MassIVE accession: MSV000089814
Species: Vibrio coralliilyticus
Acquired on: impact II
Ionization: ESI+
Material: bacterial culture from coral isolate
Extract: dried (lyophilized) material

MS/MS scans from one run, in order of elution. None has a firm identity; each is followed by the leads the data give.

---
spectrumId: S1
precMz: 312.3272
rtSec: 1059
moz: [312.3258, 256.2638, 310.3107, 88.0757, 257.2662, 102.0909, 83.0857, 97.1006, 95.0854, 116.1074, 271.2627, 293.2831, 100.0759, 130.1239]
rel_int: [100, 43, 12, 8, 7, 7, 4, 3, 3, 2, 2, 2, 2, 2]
assignment: ["C20H42NO+ precursor", "C16H34NO+ (C4H8 lost)", null, "C4H10NO+", null, "C5H12NO+", "C6H11+", "C7H13+", "C7H11+", "C6H14NO+", null, null, "C5H10NO+", null]
Result: Likely formula C20H41NO ([M+H]+, ion C20H42NO+).
Possible structures for C20H41NO [M+H]+ (probability): Palmitamide, N-isobutyl-, CCCCCCCCCCCCCCCC(=O)NCC(C)C, p=0.09; N-butylhexadecanamide, CCCCCCCCCCCCCCCC(=O)NCCCC, p=0.08; none of these, p=0.83

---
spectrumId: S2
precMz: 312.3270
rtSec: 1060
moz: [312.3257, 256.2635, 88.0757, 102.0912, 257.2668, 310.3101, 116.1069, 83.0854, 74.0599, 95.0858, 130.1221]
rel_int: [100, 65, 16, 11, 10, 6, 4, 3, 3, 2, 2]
assignment: ["C20H42NO+ precursor", "C16H34NO+ (C4H8 lost)", "C4H10NO+", "C5H12NO+", null, null, "C6H14NO+", "C6H11+", "C3H8NO+", null, null]
Result: Likely formula C20H41NO ([M+H]+, ion C20H42NO+).
Possible structures for C20H41NO [M+H]+ (probability): Palmitamide, N-isobutyl-, CCCCCCCCCCCCCCCC(=O)NCC(C)C, p=0.09; N-butylhexadecanamide, CCCCCCCCCCCCCCCC(=O)NCCCC, p=0.08; none of these, p=0.83

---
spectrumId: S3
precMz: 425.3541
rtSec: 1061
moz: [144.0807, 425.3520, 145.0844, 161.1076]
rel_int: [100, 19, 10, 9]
assignment: ["C10H10N+", "C28H45N2O+ precursor", null, "C10H13N2+"]
Result: A weak lead: FA 18:1 amide of tryptamine, C28H44N2O, [M+H]+.

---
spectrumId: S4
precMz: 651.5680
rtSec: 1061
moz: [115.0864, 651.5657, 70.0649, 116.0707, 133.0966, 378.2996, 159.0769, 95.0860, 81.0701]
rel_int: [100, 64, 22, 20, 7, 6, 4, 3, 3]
assignment: ["C5H11N2O+", "C39H75N2O5+ precursor", "C4H8N+", "C5H10NO2+", "C5H13N2O2+", "C23H40NO3+", "C6H11N2O3+", null, null]
Result: Tentatively CCCCCCCCC=CCCCCCCCCCCCC(=O)OC(CCCCC)CCCCCC(=O)NC(CCCN)C(=O)O or a related isomer (C39H74N2O5, [M+H]+).

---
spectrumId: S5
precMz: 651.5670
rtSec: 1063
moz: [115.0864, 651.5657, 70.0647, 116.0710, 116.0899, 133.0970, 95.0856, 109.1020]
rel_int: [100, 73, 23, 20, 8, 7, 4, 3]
assignment: ["C5H11N2O+", "C39H75N2O5+ precursor", "C4H8N+", "C5H10NO2+", null, "C5H13N2O2+", null, null]
Result: Tentatively CCCCCCCCC=CCCCCCCCCCCCC(=O)OC(CCCCC)CCCCCC(=O)NC(CCCN)C(=O)O or a related isomer (C39H74N2O5, [M+H]+).

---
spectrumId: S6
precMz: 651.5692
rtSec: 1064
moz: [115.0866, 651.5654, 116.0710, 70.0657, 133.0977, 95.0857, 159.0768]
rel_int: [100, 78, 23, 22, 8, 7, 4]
assignment: ["C5H11N2O+", "C39H75N2O5+ precursor", "C5H10NO2+", "C4H8N+", "C5H13N2O2+", "C7H11+", null]
Result: Tentatively CCCCCCCCC=CCCCCCCCCCCCC(=O)OC(CCCCC)CCCCCC(=O)NC(CCCN)C(=O)O or a related isomer (C39H74N2O5, [M+H]+).

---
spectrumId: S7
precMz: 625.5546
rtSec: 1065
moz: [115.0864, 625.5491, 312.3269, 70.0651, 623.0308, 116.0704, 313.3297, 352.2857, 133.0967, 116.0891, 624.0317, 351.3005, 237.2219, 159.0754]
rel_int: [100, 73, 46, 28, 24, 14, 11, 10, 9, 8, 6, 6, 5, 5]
assignment: ["C5H11N2O+", "C37H73N2O5+ precursor", "C20H42NO+", "C4H8N+", null, "C5H10NO2+", null, "C21H38NO3+", "C5H13N2O2+", null, null, "C21H39N2O2+", "C16H29O+", "C6H11N2O3+"]
Result: Likely formula C37H72N2O5 ([M+H]+, ion C37H73N2O5+).
Possible structures for C37H72N2O5 [M+H]+ (probability): CCCCCCCCCCCCCCCC(=O)OC(CCCCCCCCCCCCC)CC(=O)NC(CCCN)C(=O)O, p=0.20; CCCCCCCCCCCCCCCC(=O)OC(CCCCCCCC)CCCCCCC(=O)NC(CCCN)C(=O)O, p=0.05; none of these, p=0.75

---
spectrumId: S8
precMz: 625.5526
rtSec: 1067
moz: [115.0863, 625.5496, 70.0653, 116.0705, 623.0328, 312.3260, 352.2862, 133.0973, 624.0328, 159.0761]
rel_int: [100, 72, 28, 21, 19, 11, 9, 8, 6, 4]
assignment: ["C5H11N2O+", "C37H73N2O5+ precursor", "C4H8N+", "C5H10NO2+", null, "C20H42NO+", null, "C5H13N2O2+", null, "C6H11N2O3+"]
Result: Likely formula C37H72N2O5 ([M+H]+, ion C37H73N2O5+).
Possible structures for C37H72N2O5 [M+H]+ (probability): CCCCCCCCCCCCCCCC(=O)OC(CCCCCCCCCCCCC)CC(=O)NC(CCCN)C(=O)O, p=0.20; CCCCCCCCCCCCCCCC(=O)OC(CCCCCCCC)CCCCCCC(=O)NC(CCCN)C(=O)O, p=0.05; none of these, p=0.75

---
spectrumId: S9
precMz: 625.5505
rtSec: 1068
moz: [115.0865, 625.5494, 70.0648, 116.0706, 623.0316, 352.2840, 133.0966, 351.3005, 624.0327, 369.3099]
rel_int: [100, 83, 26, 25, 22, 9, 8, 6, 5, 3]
assignment: ["C5H11N2O+", "C37H73N2O5+ precursor", "C4H8N+", "C5H10NO2+", null, "C21H38NO3+", "C5H13N2O2+", "C21H39N2O2+", null, null]
Result: Likely formula C37H72N2O5 ([M+H]+, ion C37H73N2O5+).
Possible structures for C37H72N2O5 [M+H]+ (probability): CCCCCCCCCCCCCCCC(=O)OC(CCCCCCCCCCCCC)CC(=O)NC(CCCN)C(=O)O, p=0.20; CCCCCCCCCCCCCCCC(=O)OC(CCCCCCCC)CCCCCCC(=O)NC(CCCN)C(=O)O, p=0.05; none of these, p=0.75

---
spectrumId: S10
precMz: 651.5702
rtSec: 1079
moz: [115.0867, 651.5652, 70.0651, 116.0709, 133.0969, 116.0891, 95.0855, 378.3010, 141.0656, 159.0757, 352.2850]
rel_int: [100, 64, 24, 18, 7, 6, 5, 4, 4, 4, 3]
assignment: ["C5H11N2O+", "C39H75N2O5+ precursor", "C4H8N+", "C5H10NO2+", "C5H13N2O2+", null, "C7H11+", "C23H40NO3+", null, null, null]
Result: Tentatively CCCCCCCCC=CCCCCCCCCCCCC(=O)OC(CCCCC)CCCCCC(=O)NC(CCCN)C(=O)O or a related isomer (C39H74N2O5, [M+H]+).

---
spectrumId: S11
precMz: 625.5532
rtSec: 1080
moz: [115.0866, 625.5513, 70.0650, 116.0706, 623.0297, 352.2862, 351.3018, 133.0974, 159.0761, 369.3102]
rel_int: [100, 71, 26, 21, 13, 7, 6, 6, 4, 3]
assignment: ["C5H11N2O+", "C37H73N2O5+ precursor", "C4H8N+", "C5H10NO2+", null, null, null, "C5H13N2O2+", "C6H11N2O3+", null]
Result: Likely formula C37H72N2O5 ([M+H]+, ion C37H73N2O5+).
Possible structures for C37H72N2O5 [M+H]+ (probability): CCCCCCCCCCCCCCCC(=O)OC(CCCCCCCCCCCCC)CC(=O)NC(CCCN)C(=O)O, p=0.20; CCCCCCCCCCCCCCCC(=O)OC(CCCCCCCC)CCCCCCC(=O)NC(CCCN)C(=O)O, p=0.05; none of these, p=0.75

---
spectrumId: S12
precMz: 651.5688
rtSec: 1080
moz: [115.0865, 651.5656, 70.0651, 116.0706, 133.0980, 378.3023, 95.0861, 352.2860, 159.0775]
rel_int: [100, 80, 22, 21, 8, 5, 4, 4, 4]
assignment: ["C5H11N2O+", "C39H75N2O5+ precursor", "C4H8N+", "C5H10NO2+", "C5H13N2O2+", null, "C7H11+", null, null]
Result: Tentatively CCCCCCCCC=CCCCCCCCCCCCC(=O)OC(CCCCC)CCCCCC(=O)NC(CCCN)C(=O)O or a related isomer (C39H74N2O5, [M+H]+).

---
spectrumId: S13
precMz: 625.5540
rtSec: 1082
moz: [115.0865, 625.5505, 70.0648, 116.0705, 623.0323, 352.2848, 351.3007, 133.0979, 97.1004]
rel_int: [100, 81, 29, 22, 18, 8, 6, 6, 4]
assignment: ["C5H11N2O+", "C37H73N2O5+ precursor", "C4H8N+", "C5H10NO2+", null, "C21H38NO3+", "C21H39N2O2+", "C5H13N2O2+", null]
Result: Likely formula C37H72N2O5 ([M+H]+, ion C37H73N2O5+).
Possible structures for C37H72N2O5 [M+H]+ (probability): CCCCCCCCCCCCCCCC(=O)OC(CCCCCCCCCCCCC)CC(=O)NC(CCCN)C(=O)O, p=0.20; CCCCCCCCCCCCCCCC(=O)OC(CCCCCCCC)CCCCCCC(=O)NC(CCCN)C(=O)O, p=0.05; none of these, p=0.75

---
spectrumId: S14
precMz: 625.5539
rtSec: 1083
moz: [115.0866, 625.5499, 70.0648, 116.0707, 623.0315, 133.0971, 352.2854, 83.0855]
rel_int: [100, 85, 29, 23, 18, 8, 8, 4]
assignment: ["C5H11N2O+", "C37H73N2O5+ precursor", "C4H8N+", "C5H10NO2+", null, "C5H13N2O2+", "C21H38NO3+", "C6H11+"]
Result: Likely formula C37H72N2O5 ([M+H]+, ion C37H73N2O5+).
Possible structures for C37H72N2O5 [M+H]+ (probability): CCCCCCCCCCCCCCCC(=O)OC(CCCCCCCCCCCCC)CC(=O)NC(CCCN)C(=O)O, p=0.20; CCCCCCCCCCCCCCCC(=O)OC(CCCCCCCC)CCCCCCC(=O)NC(CCCN)C(=O)O, p=0.05; none of these, p=0.75

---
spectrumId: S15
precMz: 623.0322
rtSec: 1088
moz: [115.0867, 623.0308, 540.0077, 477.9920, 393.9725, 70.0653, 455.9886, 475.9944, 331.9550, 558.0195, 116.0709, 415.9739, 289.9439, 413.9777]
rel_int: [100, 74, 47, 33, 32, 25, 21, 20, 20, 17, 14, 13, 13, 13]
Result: Small ions: 116.0709 C5H10NO2+, 115.0867 C5H11N2O+, 70.0653 C4H8N+. Often a marker: 70.0653 (proline immonium); isomers are possible. Formula: undetermined. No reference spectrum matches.

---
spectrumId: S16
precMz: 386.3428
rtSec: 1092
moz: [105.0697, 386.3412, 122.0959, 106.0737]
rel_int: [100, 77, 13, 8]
assignment: ["C8H9+", "C26H44NO+ precursor", "C8H12N+", null]
Result: A weak lead: FA 18:1 amide of phenethylamine, C26H43NO, [M+H]+.

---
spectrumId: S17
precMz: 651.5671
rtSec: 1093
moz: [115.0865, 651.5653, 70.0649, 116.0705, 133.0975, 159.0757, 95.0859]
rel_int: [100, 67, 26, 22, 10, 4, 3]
assignment: ["C5H11N2O+", "C39H75N2O5+ precursor", "C4H8N+", "C5H10NO2+", "C5H13N2O2+", null, null]
Result: Tentatively CCCCCCCCC=CCCCCCCCCCCCC(=O)OC(CCCCC)CCCCCC(=O)NC(CCCN)C(=O)O or a related isomer (C39H74N2O5, [M+H]+).

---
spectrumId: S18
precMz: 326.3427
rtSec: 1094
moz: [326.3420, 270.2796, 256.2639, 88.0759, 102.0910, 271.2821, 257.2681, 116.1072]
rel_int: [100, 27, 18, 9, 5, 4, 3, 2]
assignment: ["C21H44NO+ precursor", "C17H36NO+ (C4H8 lost)", "C16H34NO+ (C5H10 lost)", "C4H10NO+", "C5H12NO+", null, null, "C6H14NO+"]
Result: Likely amylamine-C16:0, CCCCCCCCCCCCCCCC(=O)NCCCCC or a close isomer (C21H43NO, [M+H]+).
Possible structures for C21H43NO [M+H]+ (probability): N-(3-methylbutyl)hexadecanamide, CCCCCCCCCCCCCCCC(=O)NCCC(C)C, p=0.23; amylamine-C16:0, CCCCCCCCCCCCCCCC(=O)NCCCCC, p=0.09; CCCCCCCCCCCCCCCC(=O)NCC(C)CC (in silico), p=0.04; none of these, p=0.64

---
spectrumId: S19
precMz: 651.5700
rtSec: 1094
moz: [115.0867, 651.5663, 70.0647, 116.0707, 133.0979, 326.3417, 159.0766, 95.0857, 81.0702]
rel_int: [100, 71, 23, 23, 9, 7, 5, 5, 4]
assignment: ["C5H11N2O+", "C39H75N2O5+ precursor", "C4H8N+", "C5H10NO2+", "C5H13N2O2+", "C21H44NO+", "C6H11N2O3+", "C7H11+", null]
Result: Tentatively CCCCCCCCC=CCCCCCCCCCCCC(=O)OC(CCCCC)CCCCCC(=O)NC(CCCN)C(=O)O or a related isomer (C39H74N2O5, [M+H]+).

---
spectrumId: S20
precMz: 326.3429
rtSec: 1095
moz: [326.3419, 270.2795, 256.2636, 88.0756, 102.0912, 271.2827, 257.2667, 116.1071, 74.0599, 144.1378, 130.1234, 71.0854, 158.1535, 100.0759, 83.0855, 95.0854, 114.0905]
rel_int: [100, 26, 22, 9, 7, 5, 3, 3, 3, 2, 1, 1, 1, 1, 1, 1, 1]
assignment: ["C21H44NO+ precursor", "C17H36NO+ (C4H8 lost)", "C16H34NO+ (C5H10 lost)", "C4H10NO+", "C5H12NO+", null, null, "C6H14NO+", "C3H8NO+", "C8H18NO+", "C7H16NO+", "C5H11+", "C9H20NO+", "C5H10NO+", null, null, null]
Result: Likely amylamine-C16:0, CCCCCCCCCCCCCCCC(=O)NCCCCC or a close isomer (C21H43NO, [M+H]+).
Possible structures for C21H43NO [M+H]+ (probability): N-(3-methylbutyl)hexadecanamide, CCCCCCCCCCCCCCCC(=O)NCCC(C)C, p=0.23; amylamine-C16:0, CCCCCCCCCCCCCCCC(=O)NCCCCC, p=0.09; CCCCCCCCCCCCCCCC(=O)NCC(C)CC (in silico), p=0.04; none of these, p=0.64

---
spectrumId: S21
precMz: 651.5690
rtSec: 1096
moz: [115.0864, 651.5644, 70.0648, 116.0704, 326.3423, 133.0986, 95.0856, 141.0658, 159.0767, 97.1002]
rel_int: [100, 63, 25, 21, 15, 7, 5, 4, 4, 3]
assignment: ["C5H11N2O+", "C39H75N2O5+ precursor", "C4H8N+", "C5H10NO2+", "C21H44NO+", null, "C7H11+", null, null, null]
Result: Tentatively CCCCCCCCC=CCCCCCCCCCCCC(=O)OC(CCCCC)CCCCCC(=O)NC(CCCN)C(=O)O or a related isomer (C39H74N2O5, [M+H]+). Class: Carboxylic acids and derivatives.

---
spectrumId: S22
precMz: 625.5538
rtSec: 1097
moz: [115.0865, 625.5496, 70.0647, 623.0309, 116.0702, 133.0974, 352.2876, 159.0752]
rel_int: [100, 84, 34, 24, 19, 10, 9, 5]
assignment: ["C5H11N2O+", "C37H73N2O5+ precursor", "C4H8N+", null, "C5H10NO2+", "C5H13N2O2+", null, null]
Result: Likely formula C37H72N2O5 ([M+H]+, ion C37H73N2O5+).
Possible structures for C37H72N2O5 [M+H]+ (probability): CCCCCCCCCCCCCCCC(=O)OC(CCCCCCCCCCCCC)CC(=O)NC(CCCN)C(=O)O, p=0.20; CCCCCCCCCCCCCCCC(=O)OC(CCCCCCCC)CCCCCCC(=O)NC(CCCN)C(=O)O, p=0.05; none of these, p=0.75

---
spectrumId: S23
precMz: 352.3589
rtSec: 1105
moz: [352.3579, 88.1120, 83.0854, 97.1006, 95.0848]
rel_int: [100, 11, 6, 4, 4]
assignment: ["C23H46NO+ precursor", "C5H14N+", "C6H11+", "C7H13+", "C7H11+"]
Result: Tentatively amylamine-C18:1, CCCCCCCCC=CCCCCCCCC(=O)NCCCCC or a related isomer (C23H45NO, [M+H]+).
Possible structures (probability): amylamine-C18:1, CCCCCCCCC=CCCCCCCCC(=O)NCCCCC as [M+H]+, p=0.06; diethyl-methyl-octadec-9-enoylazanium, CCCCCCCCC=CCCCCCCCC(=O)[N+](C)(CC)CC as [M]+, p=0.04; none of these, p=0.90

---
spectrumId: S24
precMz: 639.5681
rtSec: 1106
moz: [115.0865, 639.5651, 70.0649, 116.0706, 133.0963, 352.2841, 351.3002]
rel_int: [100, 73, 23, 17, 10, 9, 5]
assignment: ["C5H11N2O+", "C38H75N2O5+ precursor", "C4H8N+", "C5H10NO2+", "C5H13N2O2+", "C21H38NO3+", "C21H39N2O2+"]
Result: Likely formula C38H74N2O5 ([M+H]+, ion C38H75N2O5+).
Possible structures for C38H74N2O5 [M+H]+ (probability): CCCCCCCCCCCCCCCCC(=O)OC(CCCCCCCCCCCCC)CC(=O)NC(CCCN)C(=O)O (in silico), p=0.08; CCCCCCCCCCCCCCCCC(=O)OC(CCCCCCCC)CCCCCCC(=O)NC(CCCN)C(=O)O, p=0.03; CC(C)CCCCCCCCCCCCCC(=O)OC(CCCCCCCCCCC(C)C)CC(=O)NC(CCCN)C(=O)O (in silico), p=0.03; none of these, p=0.86

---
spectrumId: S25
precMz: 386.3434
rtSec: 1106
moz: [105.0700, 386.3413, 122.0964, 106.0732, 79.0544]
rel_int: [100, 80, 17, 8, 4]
assignment: ["C8H9+", "C26H44NO+ precursor", "C8H12N+", null, "C6H7+"]
Result: A weak lead: FA 18:1 amide of phenethylamine, C26H43NO, [M+H]+.
